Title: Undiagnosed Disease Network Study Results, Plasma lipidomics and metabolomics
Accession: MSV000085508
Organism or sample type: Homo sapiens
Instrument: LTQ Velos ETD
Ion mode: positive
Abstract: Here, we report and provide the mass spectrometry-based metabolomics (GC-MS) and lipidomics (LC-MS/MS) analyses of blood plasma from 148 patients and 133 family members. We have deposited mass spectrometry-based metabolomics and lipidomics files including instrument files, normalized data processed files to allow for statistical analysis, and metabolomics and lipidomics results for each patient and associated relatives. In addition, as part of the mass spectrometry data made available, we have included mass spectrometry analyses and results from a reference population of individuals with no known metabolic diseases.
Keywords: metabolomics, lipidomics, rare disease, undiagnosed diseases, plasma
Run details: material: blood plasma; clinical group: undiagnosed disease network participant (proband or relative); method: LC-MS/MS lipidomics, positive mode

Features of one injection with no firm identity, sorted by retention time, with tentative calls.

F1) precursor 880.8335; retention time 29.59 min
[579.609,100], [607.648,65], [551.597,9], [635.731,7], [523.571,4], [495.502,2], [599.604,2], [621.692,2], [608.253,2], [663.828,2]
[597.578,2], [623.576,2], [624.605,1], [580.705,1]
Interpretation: Ion C55H110NO6+, likely [M+NH4]+ of C55H106O6; structure open.
Assigned peaks: 579.609 C39H79O2+

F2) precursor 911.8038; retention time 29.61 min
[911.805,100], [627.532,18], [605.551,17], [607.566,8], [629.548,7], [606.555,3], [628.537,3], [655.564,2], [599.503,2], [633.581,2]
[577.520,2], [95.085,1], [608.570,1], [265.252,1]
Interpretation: Ion C57H108NaO6+, likely [M+Na]+ of C57H108O6; structure open. Likely class: Glycerolipids.
Assigned peaks: 95.085 C7H11+ | 265.252 C18H33O+ | 577.520 C37H69O4+ | 599.503 C37H68NaO4+ | 627.532 C39H72NaO4+ | 655.564 C41H76NaO4+ | 911.805 C57H108NaO6+ (precursor)

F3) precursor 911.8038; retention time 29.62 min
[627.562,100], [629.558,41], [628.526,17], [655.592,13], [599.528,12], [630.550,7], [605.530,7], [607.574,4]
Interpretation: Ion formula C57H108NaO6+; adduct and structure open. A better scan would help confirm this.

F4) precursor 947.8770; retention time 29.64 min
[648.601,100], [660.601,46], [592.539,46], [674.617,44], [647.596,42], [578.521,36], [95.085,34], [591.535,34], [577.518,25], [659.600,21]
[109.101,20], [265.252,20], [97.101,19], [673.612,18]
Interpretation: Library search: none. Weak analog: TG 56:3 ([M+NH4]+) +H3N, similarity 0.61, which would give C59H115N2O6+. No confident formula. Low-mass fragments fit 109.101 C8H13+, 97.101 C7H13+, 95.085 C7H11+.

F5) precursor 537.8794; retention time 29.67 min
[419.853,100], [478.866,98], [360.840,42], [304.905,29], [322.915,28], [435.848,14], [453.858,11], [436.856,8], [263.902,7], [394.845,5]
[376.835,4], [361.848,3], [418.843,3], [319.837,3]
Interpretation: Reads as inorganic or metal-containing ion.

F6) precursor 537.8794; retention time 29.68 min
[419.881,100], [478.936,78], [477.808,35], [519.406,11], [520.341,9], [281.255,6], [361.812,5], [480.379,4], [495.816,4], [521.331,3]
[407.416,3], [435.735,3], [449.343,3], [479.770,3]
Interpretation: Reads as inorganic or metal-containing ion.

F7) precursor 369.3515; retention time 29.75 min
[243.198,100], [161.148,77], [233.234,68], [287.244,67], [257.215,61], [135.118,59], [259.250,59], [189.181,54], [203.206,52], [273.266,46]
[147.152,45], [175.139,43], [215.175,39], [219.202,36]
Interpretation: Ion formula probably C27H45+. A better scan would help confirm this. Much of the strong signal is not assigned to this ion.

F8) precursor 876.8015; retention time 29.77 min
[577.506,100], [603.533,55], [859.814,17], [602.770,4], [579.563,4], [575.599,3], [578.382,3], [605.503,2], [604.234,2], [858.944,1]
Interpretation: Ion formula probably C55H106NO6+. Likely class: Glycerolipids.
Assigned peaks: 577.506 C36H67NO4+• | 603.533 C39H71O4+

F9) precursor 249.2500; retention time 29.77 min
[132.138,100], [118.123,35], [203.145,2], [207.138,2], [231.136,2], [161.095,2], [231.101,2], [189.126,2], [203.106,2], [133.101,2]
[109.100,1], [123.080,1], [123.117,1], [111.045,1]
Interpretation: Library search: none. No confident formula.

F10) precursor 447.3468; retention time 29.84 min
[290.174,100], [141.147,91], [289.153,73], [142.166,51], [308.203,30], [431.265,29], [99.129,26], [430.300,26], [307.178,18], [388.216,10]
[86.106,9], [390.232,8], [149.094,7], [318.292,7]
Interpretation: Ion formula probably C28H47O4+. A better scan would help confirm this. Much of the strong signal is not assigned to this ion.

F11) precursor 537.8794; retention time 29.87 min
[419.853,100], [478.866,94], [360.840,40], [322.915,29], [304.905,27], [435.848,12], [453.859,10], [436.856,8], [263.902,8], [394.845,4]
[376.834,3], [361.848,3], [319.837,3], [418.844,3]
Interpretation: Reads as inorganic or metal-containing ion.

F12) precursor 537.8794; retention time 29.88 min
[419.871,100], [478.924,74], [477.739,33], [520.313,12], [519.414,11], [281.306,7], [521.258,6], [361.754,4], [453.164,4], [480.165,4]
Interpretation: Reads as inorganic or metal-containing ion.

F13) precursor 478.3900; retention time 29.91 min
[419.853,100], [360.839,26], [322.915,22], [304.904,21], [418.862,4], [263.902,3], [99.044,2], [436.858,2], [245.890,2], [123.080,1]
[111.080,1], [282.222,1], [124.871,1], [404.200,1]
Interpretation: Ion formula probably C29H52NO4+. A better scan would help confirm this. Much of the strong signal is not assigned to this ion.

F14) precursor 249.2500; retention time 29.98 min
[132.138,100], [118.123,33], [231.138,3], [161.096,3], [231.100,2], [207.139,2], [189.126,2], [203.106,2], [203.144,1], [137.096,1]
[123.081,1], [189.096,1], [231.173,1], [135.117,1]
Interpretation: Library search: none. No confident formula.

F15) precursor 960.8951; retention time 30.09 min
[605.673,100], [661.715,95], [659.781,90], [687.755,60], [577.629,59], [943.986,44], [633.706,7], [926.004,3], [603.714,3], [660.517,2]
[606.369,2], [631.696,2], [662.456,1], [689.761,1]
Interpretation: Ion formula probably C61H118NO6+.

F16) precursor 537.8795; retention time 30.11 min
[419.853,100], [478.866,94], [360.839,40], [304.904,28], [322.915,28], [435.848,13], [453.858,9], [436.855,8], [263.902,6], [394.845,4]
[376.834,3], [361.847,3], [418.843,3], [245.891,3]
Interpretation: Reads as inorganic or metal-containing ion.

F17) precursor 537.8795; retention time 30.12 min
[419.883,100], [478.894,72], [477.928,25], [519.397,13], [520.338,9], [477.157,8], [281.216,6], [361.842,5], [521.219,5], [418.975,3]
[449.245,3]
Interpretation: Reads as inorganic or metal-containing ion. A better scan would help confirm this.

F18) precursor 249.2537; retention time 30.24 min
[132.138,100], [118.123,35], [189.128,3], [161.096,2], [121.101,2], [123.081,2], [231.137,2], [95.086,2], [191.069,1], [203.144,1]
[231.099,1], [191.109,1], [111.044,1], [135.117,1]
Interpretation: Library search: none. No confident formula. Low-mass fragments fit 132.138 C7H18NO+, 118.123 C6H16NO+.

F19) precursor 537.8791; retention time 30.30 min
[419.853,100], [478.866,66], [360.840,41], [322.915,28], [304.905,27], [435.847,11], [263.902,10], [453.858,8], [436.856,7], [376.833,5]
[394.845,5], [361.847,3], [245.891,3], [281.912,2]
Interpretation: Reads as inorganic or metal-containing ion.

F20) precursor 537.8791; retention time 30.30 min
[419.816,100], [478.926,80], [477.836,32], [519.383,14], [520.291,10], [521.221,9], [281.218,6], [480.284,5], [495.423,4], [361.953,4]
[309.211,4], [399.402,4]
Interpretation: Reads as inorganic or metal-containing ion. A better scan would help confirm this.

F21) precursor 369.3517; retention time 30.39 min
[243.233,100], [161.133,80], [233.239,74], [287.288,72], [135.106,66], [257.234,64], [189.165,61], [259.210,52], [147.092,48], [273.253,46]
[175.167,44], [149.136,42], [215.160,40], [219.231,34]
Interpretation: Ion formula probably C27H45+. A better scan would help confirm this. Much of the strong signal is not assigned to this ion.

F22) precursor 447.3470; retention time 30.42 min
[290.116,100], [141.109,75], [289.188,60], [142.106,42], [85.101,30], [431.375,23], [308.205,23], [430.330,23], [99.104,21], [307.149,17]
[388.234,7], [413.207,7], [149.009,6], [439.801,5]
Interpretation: Ion formula probably C28H47O4+. A better scan would help confirm this. Much of the strong signal is not assigned to this ion.

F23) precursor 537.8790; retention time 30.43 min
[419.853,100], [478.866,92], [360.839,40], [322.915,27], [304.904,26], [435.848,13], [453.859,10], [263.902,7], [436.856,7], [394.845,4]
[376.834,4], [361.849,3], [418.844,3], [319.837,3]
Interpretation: Reads as inorganic or metal-containing ion.

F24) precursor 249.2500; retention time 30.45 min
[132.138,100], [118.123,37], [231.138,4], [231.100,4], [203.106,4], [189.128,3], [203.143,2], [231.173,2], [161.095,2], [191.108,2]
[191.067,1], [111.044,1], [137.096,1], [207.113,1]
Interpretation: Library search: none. No confident formula.

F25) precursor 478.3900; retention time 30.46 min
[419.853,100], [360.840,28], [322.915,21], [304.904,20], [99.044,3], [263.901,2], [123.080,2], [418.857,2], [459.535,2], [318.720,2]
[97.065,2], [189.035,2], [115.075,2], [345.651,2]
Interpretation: Ion formula probably C29H52NO4+. A better scan would help confirm this. Much of the strong signal is not assigned to this ion.

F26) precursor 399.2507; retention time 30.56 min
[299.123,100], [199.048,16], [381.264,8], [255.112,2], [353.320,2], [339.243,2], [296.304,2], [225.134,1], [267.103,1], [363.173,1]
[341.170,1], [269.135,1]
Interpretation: Ion formula C18H40O7P+; adduct and structure open. A better scan would help confirm this.

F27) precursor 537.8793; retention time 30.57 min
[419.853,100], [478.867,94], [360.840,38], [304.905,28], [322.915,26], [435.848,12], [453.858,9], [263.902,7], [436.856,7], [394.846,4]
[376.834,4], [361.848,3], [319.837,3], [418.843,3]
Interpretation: Reads as inorganic or metal-containing ion.

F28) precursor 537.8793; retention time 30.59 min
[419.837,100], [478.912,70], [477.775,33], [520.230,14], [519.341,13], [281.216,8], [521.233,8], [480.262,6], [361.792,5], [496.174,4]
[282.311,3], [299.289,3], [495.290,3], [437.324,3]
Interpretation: Reads as inorganic or metal-containing ion. A better scan would help confirm this.

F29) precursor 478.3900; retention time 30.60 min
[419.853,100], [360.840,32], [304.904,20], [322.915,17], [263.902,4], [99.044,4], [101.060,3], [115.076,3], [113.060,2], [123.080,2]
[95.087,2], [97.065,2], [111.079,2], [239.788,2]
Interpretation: Ion formula probably C29H52NO4+. A better scan would help confirm this. Much of the strong signal is not assigned to this ion.
